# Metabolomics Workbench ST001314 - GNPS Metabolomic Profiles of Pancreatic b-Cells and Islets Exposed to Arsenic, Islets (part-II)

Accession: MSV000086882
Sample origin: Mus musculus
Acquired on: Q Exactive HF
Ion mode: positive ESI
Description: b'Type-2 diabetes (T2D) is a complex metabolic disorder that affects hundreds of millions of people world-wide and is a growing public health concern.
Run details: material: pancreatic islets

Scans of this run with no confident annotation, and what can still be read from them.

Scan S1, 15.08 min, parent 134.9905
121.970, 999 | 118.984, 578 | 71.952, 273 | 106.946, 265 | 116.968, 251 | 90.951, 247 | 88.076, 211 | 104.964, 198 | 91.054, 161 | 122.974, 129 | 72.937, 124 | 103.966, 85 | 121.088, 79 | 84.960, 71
Reads as inorganic or metal-containing ion. (p = 0.80)

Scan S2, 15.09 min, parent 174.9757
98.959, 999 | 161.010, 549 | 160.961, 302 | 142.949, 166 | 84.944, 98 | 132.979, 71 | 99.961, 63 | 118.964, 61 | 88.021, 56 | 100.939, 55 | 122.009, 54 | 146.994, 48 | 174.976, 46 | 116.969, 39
Reads as inorganic or metal-containing ion. (p = 0.80)

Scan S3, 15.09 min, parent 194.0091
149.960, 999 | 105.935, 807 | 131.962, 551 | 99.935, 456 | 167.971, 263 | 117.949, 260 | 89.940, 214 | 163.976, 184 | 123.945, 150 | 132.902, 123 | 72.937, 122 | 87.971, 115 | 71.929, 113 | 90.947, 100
Reads as inorganic or metal-containing ion. (p = 0.80)

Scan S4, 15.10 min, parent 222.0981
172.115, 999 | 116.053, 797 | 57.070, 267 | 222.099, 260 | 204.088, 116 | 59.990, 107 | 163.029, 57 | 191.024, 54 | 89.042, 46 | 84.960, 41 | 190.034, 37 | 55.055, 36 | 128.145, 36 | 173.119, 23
Tentatively hydroxy N,N-dibutylcarbamodithioate, CCCCN(CCCC)C(=S)SO (C9H19NOS2, [M+H]+). Class: Organonitrogen compounds. (p = 0.60).
Candidates for C9H19NOS2 [M+H]+, with the chance of each: hydroxy N,N-dibutylcarbamodithioate, CCCCN(CCCC)C(=S)SO: 0.60; other: 0.40
Peak assignments: m/z 57.070 C4H9+; m/z 59.990 CH2NS+; m/z 89.042 C4H9S+; m/z 116.053 C5H10NS+; m/z 172.115 C9H18NS+ (loss of H2OS); m/z 204.088 C9H18NS2+ (loss of H2O); m/z 222.099 C9H20NOS2+ (precursor)

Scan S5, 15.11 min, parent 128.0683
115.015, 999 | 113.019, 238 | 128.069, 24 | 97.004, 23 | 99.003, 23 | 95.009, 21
Composition C4H11NNaO2+; not identified further. Another ion of the same compound would help confirm this. Some main peaks are unassigned, so the spectrum may be mixed.

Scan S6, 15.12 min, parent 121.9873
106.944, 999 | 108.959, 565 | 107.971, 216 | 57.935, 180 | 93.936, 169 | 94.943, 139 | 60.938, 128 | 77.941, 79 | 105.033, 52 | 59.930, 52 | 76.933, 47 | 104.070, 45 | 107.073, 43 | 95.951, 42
Reads as inorganic or metal-containing ion. (p = 0.80)

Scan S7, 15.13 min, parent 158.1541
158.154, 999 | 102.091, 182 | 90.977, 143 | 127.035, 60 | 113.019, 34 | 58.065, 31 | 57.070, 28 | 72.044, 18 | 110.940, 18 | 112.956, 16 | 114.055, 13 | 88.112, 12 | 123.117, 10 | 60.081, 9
Tentative composition C9H20NO+. (p = 0.67).
Peak assignments: m/z 57.070 C4H9+; m/z 58.065 C3H8N+; m/z 60.081 C3H10N+ (loss of C6H10O); m/z 72.044 C3H6NO+ (loss of C6H14); m/z 88.112 C5H14N+ (loss of C4H6O); m/z 102.091 C5H12NO+ (loss of C4H8); m/z 123.117 C9H15+ (loss of H2O + NH3); m/z 158.154 C9H20NO+ (precursor)

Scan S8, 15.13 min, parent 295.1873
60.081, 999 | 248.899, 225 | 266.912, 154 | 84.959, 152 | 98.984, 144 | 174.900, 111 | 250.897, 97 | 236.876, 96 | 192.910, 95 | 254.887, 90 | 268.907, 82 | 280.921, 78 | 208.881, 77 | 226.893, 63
Tentative composition C12H27N2O6+. This spectrum alone may not be enough to confirm it. (p = 0.75).
Candidates for C12H23NO6 [M+NH4]+, with the chance of each: CCC(C)OC1OC(CO)C(O)C(O)C1NC(C)=O: 0.06; CCCCOC1OC(CO)C(O)C(O)C1NC(C)=O: 0.06; tert-Butyl 2-acetamido-2-deoxy-b-glucopyranoside, CC(=O)NC1C(OC(C)(C)C)OC(CO)C(O)C1O: 0.05; other: 0.83
Peak assignments: m/z 60.081 C3H10N+

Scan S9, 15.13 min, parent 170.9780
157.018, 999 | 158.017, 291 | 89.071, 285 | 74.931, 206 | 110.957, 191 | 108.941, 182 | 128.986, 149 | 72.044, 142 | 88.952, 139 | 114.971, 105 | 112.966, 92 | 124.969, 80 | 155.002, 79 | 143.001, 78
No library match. Formula: undetermined. Mass differences fit C2H4O2 to 110.957.

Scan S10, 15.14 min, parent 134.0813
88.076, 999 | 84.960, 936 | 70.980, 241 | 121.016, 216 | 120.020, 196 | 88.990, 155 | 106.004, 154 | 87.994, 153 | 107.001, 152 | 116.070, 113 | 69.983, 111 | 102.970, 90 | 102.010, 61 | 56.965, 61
C5H12NO3+; most likely C5H11NO3 as [M+H]+. No structure assigned. Some main peaks are unassigned, so the spectrum may be mixed.

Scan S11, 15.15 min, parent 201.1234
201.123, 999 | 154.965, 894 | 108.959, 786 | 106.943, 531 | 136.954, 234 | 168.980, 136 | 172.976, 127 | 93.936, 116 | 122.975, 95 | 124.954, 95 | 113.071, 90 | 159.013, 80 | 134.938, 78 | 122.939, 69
Reads as inorganic or metal-containing ion. (p = 0.80)

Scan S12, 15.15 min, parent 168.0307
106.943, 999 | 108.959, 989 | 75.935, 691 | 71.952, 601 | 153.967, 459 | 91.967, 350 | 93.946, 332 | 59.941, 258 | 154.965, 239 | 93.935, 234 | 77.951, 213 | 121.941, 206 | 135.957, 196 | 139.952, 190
Reads as inorganic or metal-containing ion. (p = 0.80)

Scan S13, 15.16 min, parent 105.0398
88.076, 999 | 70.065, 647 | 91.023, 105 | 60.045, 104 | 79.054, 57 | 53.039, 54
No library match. Formula: undetermined.

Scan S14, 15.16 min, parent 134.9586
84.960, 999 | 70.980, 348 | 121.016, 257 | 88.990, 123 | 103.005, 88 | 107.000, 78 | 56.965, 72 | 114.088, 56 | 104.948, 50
Reads as inorganic or metal-containing ion. (p = 0.80)

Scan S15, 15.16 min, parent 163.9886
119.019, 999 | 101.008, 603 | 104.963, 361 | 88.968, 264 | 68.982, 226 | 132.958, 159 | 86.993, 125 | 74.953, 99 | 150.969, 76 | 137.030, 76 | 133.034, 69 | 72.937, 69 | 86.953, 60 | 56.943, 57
Reads as inorganic or metal-containing ion. (p = 0.80)

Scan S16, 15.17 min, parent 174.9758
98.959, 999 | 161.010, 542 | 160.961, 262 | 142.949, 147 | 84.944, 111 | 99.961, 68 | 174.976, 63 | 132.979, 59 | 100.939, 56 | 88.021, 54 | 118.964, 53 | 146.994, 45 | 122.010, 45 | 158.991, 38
Reads as inorganic or metal-containing ion. (p = 0.80)

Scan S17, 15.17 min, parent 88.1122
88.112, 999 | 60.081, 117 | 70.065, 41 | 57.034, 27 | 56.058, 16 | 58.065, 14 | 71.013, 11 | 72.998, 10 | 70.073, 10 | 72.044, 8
C5H14N+; most likely C5H13N as [M+H]+. No structure assigned. Class: Organonitrogen compounds. (p = 0.89).
Candidates for C5H13N [M+H]+, with the chance of each: N-ethylpropan-1-amine, CCCNCC: 0.19; N,N-Diethylmethylamine, CCN(C)CC: 0.10; N-ethylpropan-2-amine, CCNC(C)C: 0.04; Isoamylamine, CC(C)CCN: 0.04; Pentylamine, CCCCCN: 0.04; other: 0.59
Peak assignments: m/z 58.065 C3H8N+ (loss of C2H6); m/z 60.081 C3H10N+ (loss of C2H4); m/z 88.112 C5H14N+ (precursor)

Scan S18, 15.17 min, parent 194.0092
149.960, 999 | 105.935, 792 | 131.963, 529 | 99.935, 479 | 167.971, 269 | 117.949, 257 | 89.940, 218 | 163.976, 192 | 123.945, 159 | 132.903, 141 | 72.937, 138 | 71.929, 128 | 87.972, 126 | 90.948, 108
Reads as inorganic or metal-containing ion. (p = 0.80)

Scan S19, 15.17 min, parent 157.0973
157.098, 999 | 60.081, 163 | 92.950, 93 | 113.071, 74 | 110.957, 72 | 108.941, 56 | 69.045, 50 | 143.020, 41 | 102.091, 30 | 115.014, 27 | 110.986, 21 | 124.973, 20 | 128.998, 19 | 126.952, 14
Tentative composition C7H13N2O2+.

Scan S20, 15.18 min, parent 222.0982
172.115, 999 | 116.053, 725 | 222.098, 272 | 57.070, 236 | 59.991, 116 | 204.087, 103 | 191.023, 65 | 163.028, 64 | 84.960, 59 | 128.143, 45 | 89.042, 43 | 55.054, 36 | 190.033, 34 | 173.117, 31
Tentatively hydroxy N,N-dibutylcarbamodithioate, CCCCN(CCCC)C(=S)SO (C9H19NOS2, [M+H]+). Class: Organonitrogen compounds. (p = 0.58).
Candidates for C9H19NOS2 [M+H]+, with the chance of each: hydroxy N,N-dibutylcarbamodithioate, CCCCN(CCCC)C(=S)SO: 0.58; other: 0.42
Peak assignments: m/z 57.070 C4H9+; m/z 59.991 CH2NS+; m/z 89.042 C4H9S+; m/z 116.053 C5H10NS+; m/z 128.143 C8H18N+ (loss of CH2OS2); m/z 172.115 C9H18NS+ (loss of H2OS); m/z 204.087 C9H18NS2+ (loss of H2O); m/z 222.098 C9H20NOS2+ (precursor)

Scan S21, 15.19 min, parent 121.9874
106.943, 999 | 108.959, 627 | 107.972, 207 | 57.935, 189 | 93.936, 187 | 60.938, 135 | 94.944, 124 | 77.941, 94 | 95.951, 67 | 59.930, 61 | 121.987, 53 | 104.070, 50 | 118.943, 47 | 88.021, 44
Reads as inorganic or metal-containing ion. (p = 0.80)

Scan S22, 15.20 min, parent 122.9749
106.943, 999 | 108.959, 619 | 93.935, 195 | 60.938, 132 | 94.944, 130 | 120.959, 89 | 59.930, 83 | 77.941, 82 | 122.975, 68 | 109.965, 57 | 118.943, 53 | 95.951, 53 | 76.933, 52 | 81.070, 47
Reads as inorganic or metal-containing ion. (p = 0.80)

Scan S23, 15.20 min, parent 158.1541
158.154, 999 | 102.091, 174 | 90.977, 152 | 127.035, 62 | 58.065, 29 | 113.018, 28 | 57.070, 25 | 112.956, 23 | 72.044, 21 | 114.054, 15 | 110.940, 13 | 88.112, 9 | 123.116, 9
Tentative composition C9H20NO+.

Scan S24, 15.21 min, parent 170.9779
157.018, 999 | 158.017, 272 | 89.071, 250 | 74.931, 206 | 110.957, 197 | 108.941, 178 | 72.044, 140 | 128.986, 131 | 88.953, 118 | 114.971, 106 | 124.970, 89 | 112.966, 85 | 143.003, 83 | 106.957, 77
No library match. Formula: undetermined. Mass differences fit C2H4O2 to 110.957.

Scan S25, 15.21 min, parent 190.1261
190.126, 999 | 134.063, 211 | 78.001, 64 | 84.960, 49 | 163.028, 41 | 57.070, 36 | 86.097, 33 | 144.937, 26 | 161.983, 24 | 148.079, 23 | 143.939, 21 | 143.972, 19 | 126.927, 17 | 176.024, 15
Tentative composition C9H20NOS+. (p = 0.82).
Peak assignments: m/z 57.070 C4H9+; m/z 78.001 CH4NOS+; m/z 86.097 C5H12N+; m/z 134.063 C5H12NOS+ (loss of C4H8); m/z 148.079 C6H14NOS+ (loss of C3H6); m/z 190.126 C9H20NOS+ (precursor)

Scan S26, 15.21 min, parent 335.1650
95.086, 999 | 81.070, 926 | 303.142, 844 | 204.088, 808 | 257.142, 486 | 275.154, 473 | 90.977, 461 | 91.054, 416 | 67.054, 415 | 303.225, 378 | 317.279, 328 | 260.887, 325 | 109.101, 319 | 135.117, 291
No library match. Formula: undetermined.

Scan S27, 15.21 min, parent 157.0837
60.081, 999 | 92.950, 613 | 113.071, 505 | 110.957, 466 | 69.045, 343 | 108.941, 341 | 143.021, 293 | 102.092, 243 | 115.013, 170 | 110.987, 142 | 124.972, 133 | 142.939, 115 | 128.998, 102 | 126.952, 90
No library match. Formula: undetermined.

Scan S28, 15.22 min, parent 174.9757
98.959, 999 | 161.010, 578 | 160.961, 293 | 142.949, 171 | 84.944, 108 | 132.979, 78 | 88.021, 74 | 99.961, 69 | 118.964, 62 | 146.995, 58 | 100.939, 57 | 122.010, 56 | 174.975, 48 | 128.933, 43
Reads as inorganic or metal-containing ion. (p = 0.80)

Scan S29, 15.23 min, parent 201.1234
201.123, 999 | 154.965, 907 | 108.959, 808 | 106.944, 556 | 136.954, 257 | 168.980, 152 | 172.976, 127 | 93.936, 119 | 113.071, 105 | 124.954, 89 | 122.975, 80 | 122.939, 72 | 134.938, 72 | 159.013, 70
Reads as inorganic or metal-containing ion. (p = 0.80)
